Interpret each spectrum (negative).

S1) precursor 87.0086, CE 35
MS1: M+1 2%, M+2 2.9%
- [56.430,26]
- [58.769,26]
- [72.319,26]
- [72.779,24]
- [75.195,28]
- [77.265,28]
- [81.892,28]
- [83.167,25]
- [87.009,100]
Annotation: The ion is C3H3O3-. Possibly formed in the source. Some main peaks are unassigned, so the spectrum may be mixed. Eluted at 13.6 min.

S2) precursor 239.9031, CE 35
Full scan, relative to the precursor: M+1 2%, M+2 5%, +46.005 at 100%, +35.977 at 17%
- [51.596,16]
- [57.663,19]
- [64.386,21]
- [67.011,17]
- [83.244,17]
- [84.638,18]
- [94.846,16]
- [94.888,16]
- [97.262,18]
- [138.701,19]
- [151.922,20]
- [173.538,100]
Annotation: Likely inorganic or metal-containing ion. A better scan would help confirm this. Confidence 0.78. Eluted at 13.6 min.

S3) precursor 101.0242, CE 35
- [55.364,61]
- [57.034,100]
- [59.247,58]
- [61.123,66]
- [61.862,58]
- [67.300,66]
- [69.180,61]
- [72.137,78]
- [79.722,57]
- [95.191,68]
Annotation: The ion is C4H5O3-. A better scan would help confirm this. Some main peaks are unassigned, so the spectrum may be mixed. The spectrum may be mixed. Eluted at 13.6 min.

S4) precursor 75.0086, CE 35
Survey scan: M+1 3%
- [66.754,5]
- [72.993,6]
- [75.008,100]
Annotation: The ion is C2H3O3-. A better scan would help confirm this. Eluted at 13.7 min.

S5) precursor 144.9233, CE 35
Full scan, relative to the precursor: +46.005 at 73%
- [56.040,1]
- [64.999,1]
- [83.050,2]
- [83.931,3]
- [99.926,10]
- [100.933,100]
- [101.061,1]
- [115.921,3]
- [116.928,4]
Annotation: Likely inorganic or metal-containing ion. Confidence 0.80. Eluted at 13.7 min.

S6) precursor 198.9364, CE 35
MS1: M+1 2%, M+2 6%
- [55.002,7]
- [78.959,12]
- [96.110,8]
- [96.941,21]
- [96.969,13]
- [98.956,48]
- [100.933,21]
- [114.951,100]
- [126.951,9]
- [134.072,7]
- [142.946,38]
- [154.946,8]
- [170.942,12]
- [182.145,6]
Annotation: Likely inorganic or metal-containing ion. Confidence 0.80. Eluted at 13.7 min.

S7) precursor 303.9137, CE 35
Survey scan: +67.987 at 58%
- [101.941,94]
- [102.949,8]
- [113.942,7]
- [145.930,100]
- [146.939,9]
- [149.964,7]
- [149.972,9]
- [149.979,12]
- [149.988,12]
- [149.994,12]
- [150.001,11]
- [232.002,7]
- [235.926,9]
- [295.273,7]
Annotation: Likely inorganic or metal-containing ion. Confidence 0.80. Eluted at 13.7 min.

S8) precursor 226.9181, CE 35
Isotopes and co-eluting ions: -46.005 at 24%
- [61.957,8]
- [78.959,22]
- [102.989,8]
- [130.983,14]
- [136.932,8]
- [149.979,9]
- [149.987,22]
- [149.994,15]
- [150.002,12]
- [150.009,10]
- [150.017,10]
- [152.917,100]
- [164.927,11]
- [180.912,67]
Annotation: Likely inorganic or metal-containing ion. Confidence 0.80. Eluted at 13.7 min.

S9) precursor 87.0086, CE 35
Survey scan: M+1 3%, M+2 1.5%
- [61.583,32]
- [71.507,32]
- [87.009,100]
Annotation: The ion is C3H3O3-. Possibly formed in the source. Eluted at 13.7 min.

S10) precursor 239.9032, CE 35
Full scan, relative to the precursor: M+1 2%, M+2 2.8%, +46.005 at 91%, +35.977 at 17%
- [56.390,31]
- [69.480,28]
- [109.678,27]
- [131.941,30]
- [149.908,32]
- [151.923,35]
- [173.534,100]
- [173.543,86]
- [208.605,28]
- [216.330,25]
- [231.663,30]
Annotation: Likely inorganic or metal-containing ion. A better scan would help confirm this. Confidence 0.78. Eluted at 13.7 min.

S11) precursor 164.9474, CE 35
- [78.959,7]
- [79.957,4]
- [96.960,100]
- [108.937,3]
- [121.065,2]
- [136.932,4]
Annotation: Likely inorganic or metal-containing ion. Confidence 0.80. The spectrum may be mixed. Eluted at 13.7 min.

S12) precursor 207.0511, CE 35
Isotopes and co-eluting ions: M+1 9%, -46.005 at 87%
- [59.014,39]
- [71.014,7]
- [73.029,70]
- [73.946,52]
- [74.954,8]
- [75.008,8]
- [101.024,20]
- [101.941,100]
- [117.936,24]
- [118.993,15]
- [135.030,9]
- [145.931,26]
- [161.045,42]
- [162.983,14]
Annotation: The ion is C7H11O7-. Some main peaks are unassigned, so the spectrum may be mixed. Eluted at 13.7 min.

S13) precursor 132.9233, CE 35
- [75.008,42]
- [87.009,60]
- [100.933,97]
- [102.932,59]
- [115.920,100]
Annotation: Likely inorganic or metal-containing ion. Confidence 0.80. Eluted at 13.7 min.

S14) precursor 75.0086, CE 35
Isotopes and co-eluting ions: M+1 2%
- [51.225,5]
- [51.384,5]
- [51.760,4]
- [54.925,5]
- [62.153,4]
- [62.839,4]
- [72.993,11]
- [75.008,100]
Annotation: The ion is C2H3O3-. A better scan would help confirm this. Eluted at 13.7 min.

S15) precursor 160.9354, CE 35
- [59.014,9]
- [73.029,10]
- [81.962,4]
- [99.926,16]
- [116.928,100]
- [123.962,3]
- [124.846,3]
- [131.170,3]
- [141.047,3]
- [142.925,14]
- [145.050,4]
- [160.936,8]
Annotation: Likely inorganic or metal-containing ion. Confidence 0.80. The spectrum may be mixed. Eluted at 13.8 min.

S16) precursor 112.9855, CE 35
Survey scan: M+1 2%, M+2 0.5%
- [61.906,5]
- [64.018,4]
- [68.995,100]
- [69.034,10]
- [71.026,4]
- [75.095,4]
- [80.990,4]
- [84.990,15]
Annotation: [M-H]- of C2HF3O2, probably Trifluoroacetic acid, O=C(O)C(F)(F)F. Class: Carboxylic acids and derivatives. Confidence 0.80. Eluted at 13.8 min.
Peak formulas, by exact mass: 68.995 CF3- loss of CO2; 84.990 CF3O- loss of CO
Candidates for C2HF3O2 [M-H]-, with the chance of each: Trifluoroacetic acid, O=C(O)C(F)(F)F (80%); not listed (20%)

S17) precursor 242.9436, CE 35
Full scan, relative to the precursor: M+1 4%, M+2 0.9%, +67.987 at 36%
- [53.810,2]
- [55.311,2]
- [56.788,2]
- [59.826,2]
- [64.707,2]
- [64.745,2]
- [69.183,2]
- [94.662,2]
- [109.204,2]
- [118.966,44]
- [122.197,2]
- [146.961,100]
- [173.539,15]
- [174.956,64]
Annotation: Likely inorganic or metal-containing ion. A better scan would help confirm this. Confidence 0.78. Eluted at 13.8 min.

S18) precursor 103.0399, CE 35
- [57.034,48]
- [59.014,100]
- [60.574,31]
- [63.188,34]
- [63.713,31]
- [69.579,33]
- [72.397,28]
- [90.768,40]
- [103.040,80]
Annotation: The ion is C4H7O3-. The spectrum may be mixed. Eluted at 13.8 min.

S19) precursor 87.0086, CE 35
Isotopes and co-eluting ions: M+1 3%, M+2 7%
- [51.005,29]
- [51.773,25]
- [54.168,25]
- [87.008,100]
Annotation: The ion is C3H3O3-. Possibly formed in the source. Eluted at 13.8 min.

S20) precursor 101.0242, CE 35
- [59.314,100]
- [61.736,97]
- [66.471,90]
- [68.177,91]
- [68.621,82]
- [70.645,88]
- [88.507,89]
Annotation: The ion is C4H5O3-. A better scan would help confirm this. Some main peaks are unassigned, so the spectrum may be mixed. The spectrum may be mixed. Eluted at 13.8 min.

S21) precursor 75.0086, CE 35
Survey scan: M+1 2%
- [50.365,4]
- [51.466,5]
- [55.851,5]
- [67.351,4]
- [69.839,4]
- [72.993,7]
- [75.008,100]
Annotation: The ion is C2H3O3-. A better scan would help confirm this. Eluted at 13.8 min.

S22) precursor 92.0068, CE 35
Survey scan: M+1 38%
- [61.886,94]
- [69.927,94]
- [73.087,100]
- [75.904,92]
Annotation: Likely inorganic or metal-containing ion. Confidence 0.65. Eluted at 13.8 min.

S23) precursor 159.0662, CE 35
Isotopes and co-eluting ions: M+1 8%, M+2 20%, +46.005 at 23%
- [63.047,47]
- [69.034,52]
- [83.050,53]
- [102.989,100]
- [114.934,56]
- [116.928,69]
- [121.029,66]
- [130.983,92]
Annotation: The ion is C7H11O4-. A better scan would help confirm this. Some main peaks are unassigned, so the spectrum may be mixed. Eluted at 13.8 min.

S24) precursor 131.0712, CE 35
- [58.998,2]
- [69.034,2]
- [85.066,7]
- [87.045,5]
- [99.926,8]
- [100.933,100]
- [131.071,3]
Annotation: Likely inorganic or metal-containing ion. Confidence 0.80. The spectrum may be mixed. Eluted at 13.8 min.

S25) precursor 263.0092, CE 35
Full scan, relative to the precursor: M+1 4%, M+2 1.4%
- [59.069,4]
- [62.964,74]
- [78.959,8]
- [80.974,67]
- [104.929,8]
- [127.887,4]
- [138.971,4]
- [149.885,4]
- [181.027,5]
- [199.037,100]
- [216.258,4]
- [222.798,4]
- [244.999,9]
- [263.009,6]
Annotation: Best ion formula, uncertain: C5H13O8P2-. Confidence 0.89. Eluted at 13.9 min.
Peak formulas, by exact mass: 78.959 O3P-; 80.974 H2O3P-; 181.027 C5H10O5P- loss of H3O3P; 244.999 C5H11O7P2- loss of H2O; 263.009 precursor

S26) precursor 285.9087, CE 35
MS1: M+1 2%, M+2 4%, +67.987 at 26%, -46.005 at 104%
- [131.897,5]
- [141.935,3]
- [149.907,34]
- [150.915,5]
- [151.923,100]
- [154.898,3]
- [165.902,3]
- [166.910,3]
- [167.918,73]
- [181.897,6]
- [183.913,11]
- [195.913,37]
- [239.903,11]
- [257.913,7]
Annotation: Likely inorganic or metal-containing ion. Confidence 0.80. Eluted at 13.9 min.

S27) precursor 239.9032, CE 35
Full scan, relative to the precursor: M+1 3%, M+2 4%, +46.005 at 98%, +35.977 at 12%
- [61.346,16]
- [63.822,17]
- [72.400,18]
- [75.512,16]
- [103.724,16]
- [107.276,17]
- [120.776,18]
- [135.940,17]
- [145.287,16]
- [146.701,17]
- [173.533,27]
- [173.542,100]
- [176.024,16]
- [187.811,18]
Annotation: Probably not a sample metabolite as such: iron adduct ion, FeC3H4O7S-. A better scan would help confirm this. Confidence 0.70. Eluted at 13.9 min.

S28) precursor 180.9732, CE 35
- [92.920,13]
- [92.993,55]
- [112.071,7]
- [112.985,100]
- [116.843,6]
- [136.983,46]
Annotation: Best ion formula, uncertain: C3HF3NaO4-. Another ion of the same compound would help confirm this. Confidence 0.81. The spectrum may be mixed. Eluted at 13.9 min.
Peak formulas, by exact mass: 112.985 C2F3O2- loss of CHNaO2; 136.983 C2HF3NaO2- loss of CO2

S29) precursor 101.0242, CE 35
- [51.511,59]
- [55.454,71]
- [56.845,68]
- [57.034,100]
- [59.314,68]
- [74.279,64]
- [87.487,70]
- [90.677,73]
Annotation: The ion is C4H5O3-. A better scan would help confirm this. Some main peaks are unassigned, so the spectrum may be mixed. The spectrum may be mixed. Eluted at 13.9 min.

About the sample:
Organism or sample type: Homo sapiens
Acquired on: Thermo Fusion Tribrid Orbitrap
Sample: treatment: after FMT-AID; material: colon biopsy; clinical group: ulcerative colitis; sample source: Biopsy; factor: Post-FMT; chromatography: Reversed phase; ACQUITY UPLC CSH C18 (100 x 1 mm, 1.7 um)
Data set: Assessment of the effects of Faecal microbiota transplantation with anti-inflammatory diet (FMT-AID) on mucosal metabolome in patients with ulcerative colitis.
